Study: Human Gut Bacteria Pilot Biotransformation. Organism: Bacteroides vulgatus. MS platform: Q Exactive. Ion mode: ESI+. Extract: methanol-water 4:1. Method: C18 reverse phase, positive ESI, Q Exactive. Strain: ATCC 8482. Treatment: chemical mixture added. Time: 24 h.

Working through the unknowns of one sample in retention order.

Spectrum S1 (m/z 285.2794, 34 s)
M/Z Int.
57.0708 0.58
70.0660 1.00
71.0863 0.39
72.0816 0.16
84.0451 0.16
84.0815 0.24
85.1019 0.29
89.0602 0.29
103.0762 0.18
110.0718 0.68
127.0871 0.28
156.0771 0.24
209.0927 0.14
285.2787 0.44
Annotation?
By mass alone: 89.0602 C4H9O2+, 85.1019 C6H13+, 84.0815 C5H10N+, 84.0451 C4H6NO+, 72.0816 C4H10N+.

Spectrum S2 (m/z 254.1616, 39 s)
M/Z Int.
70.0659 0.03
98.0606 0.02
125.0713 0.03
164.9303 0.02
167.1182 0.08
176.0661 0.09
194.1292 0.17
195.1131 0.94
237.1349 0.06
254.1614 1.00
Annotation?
[M+H]+ of C11H19N5O2; a weak lead is Verpacamide A, NC(N)=NCCCC1NC(=O)C2CCCN2C1=O or something close to it.
Chance of each structure for C11H19N5O2 [M+H]+: Verpacamide A, NC(N)=NCCCC1NC(=O)C2CCCN2C1=O, p=0.60; other, p=0.40
Peak assignments: 167.1182 C9H15N2O+; 194.1292 C10H16N3O+; 195.1131 C10H15N2O2+; 237.1349 C11H17N4O2+; 254.1614 C11H20N5O2+ (precursor)

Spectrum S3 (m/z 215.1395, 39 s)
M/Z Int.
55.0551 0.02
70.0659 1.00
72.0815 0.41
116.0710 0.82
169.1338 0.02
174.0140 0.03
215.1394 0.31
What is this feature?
[M+H]+ of C10H18N2O3; probably Valylproline, CC(C)C(N)C(=O)N1CCCC1C(=O)O or a near isomer.
Chance of each structure for C10H18N2O3 [M+H]+: Valylproline, CC(C)C(N)C(=O)N1CCCC1C(=O)O, p=0.74; other, p=0.26
Peak assignments: 70.0659 C4H8N+; 72.0815 C4H10N+; 116.0710 C5H10NO2+; 215.1394 C10H19N2O3+ (precursor)
